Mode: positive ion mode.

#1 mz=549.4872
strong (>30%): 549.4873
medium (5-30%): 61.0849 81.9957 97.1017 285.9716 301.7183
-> Ion formula probably C35H65O4+. A better scan would help confirm this.

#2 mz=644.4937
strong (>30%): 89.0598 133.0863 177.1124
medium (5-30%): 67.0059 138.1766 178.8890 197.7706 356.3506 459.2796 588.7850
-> C32H70NO11+; most likely C32H66O11 as [M+NH4]+. No structure assigned.
Ranked candidates for C32H66O11 [M+NH4]+: 0.37 CCCCCCCCCCCCOCCOCCOCCOCCOCCOCCOCCOCCOCCOCCO | 0.06 CC(C)CC(C)CC(CC(C)C)OCCOCCOCCOCCOCCOCCOCCOCCOCCOCCO | 0.04 CCCCCCCCCCC(C)OCCOCCOCCOCCOCCOCCOCCOCCOCCOCCO (in silico) | 0.53 other
Annotated peaks: 89.0598 C4H9O2+ | 133.0863 C6H13O3+ | 177.1124 C8H17O4+ | 459.2796 C20H43O11+

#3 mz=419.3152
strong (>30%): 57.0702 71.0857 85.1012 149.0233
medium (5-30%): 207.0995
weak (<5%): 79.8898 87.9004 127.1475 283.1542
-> Candidate ion formulas, none certain: C26H43O4+ (80% of fragment height). Assuming C26H43O4+: assigned ions: 149.0233 C8H5O3+, 85.1012 C6H13+, 71.0857 C5H11+, 57.0702 C4H9+. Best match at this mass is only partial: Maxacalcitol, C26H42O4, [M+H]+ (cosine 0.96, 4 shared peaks).

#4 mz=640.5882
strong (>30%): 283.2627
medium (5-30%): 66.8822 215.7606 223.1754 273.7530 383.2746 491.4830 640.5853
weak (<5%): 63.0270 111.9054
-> Ion formula probably C39H78NO5+.
Annotated peaks: 283.2627 C18H35O2+ | 491.4830 C33H63O2+ | 640.5853 C39H78NO5+ (precursor)

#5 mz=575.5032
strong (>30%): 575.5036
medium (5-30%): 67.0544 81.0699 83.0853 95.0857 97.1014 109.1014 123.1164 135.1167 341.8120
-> Ion formula probably C37H67O4+. This spectrum alone may not be enough to confirm it.
Annotated peaks: 67.0544 C5H7+ | 81.0699 C6H9+ | 83.0853 C6H11+ | 95.0857 C7H11+ | 97.1014 C7H13+ | 109.1014 C8H13+ | 123.1164 C9H15+ | 135.1167 C10H15+ | 575.5036 C37H67O4+ (precursor)

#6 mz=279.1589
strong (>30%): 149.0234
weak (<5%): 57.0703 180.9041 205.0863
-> Tentatively Dibutyl phthalate, CCCCOC(=O)c1ccccc1C(=O)OCCCC or a related isomer (C16H22O4, [M+H]+).
Ranked candidates for C16H22O4 [M+H]+: 0.41 Dibutyl phthalate, CCCCOC(=O)c1ccccc1C(=O)OCCCC | 0.14 Octyl hydrogen phthalate, CCCCCCCCOC(=O)c1ccccc1C(=O)O | 0.08 Diisobutyl phthalate, CC(C)COC(=O)c1ccccc1C(=O)OCC(C)C | 0.05 Butyl isobutyl phthalate, CCCCOC(=O)c1ccccc1C(=O)OCC(C)C | 0.32 other
Annotated peaks: 57.0703 C4H9+ | 149.0234 C8H5O3+

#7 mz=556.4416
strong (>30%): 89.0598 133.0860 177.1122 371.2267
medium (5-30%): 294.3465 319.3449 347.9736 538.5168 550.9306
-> [M+NH4]+ of C28H58O9; probably Octaethylene glycol monododecyl ether, CCCCCCCCCCCCOCCOCCOCCOCCOCCOCCOCCOCCO or a near isomer.
Ranked candidates for C28H58O9 [M+NH4]+: 0.74 Octaethylene glycol monododecyl ether, CCCCCCCCCCCCOCCOCCOCCOCCOCCOCCOCCOCCO | 0.26 other
Annotated peaks: 89.0598 C4H9O2+ | 133.0860 C6H13O3+ | 177.1122 C8H17O4+ | 371.2267 C16H35O9+

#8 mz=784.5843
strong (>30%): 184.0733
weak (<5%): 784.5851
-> Likely the lipid PC 36:3 (C44H82NO8P, [M+H]+).
Annotated peaks: 184.0733 C5H15NO4P+ | 784.5851 C44H83NO8P+ (precursor)

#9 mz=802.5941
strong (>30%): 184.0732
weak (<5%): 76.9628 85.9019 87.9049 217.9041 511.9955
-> Likely the lipid PC 36:2;O (C44H84NO9P, [M+H]+).
Annotated peaks: 184.0732 C5H15NO4P+

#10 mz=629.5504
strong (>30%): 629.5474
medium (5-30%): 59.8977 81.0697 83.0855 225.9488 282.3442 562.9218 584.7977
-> Ion formula probably C41H73O4+. A better scan would help confirm this.

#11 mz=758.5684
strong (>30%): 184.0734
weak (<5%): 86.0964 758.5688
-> Likely the lipid PC 34:2 (C42H80NO8P, [M+H]+).
Annotated peaks: 184.0734 C5H15NO4P+ | 758.5688 C42H81NO8P+ (precursor)

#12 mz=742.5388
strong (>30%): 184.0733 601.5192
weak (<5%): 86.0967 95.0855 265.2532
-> Ion formula probably C39H78NNaO8P+. Another ion of the same compound would help confirm this.
Annotated peaks: 95.0855 C7H11+

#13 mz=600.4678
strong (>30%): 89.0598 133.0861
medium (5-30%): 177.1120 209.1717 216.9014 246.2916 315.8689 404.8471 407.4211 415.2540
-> Tentatively Polidocanol, CCCCCCCCCCCCOCCOCCOCCOCCOCCOCCOCCOCCOCCO or a related isomer (C30H62O10, [M+NH4]+). Likely class: Organooxygen compounds.
Ranked candidates for C30H62O10 [M+NH4]+: 0.69 Polidocanol, CCCCCCCCCCCCOCCOCCOCCOCCOCCOCCOCCOCCOCCO | 0.31 other
Annotated peaks: 89.0598 C4H9O2+ | 133.0861 C6H13O3+ | 177.1120 C8H17O4+ | 415.2540 C18H39O10+

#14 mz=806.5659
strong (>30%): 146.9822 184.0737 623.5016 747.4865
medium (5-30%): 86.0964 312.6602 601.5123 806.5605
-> Likely the lipid PC 36:3 (C44H82NO8P, [M+Na]+).
Annotated peaks: 86.0964 C5H12N+ | 146.9822 C2H5NaO4P+ | 806.5605 C44H82NNaO8P+ (precursor)

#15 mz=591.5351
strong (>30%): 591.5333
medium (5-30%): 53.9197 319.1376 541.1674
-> Ion formula probably C38H71O4+. A better scan would help confirm this.

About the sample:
Source: Homo sapiens
Mass spectrometer: Thermo Q Exactive Orbitrap
Preparation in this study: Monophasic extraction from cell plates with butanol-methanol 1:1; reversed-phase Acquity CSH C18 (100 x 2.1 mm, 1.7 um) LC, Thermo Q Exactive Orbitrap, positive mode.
Strain: 22Rv1
Genotype: THEM6 knockout 1 (CRISPR)
Extract: butanol-methanol 1:1
Material: prostate cancer cells
Run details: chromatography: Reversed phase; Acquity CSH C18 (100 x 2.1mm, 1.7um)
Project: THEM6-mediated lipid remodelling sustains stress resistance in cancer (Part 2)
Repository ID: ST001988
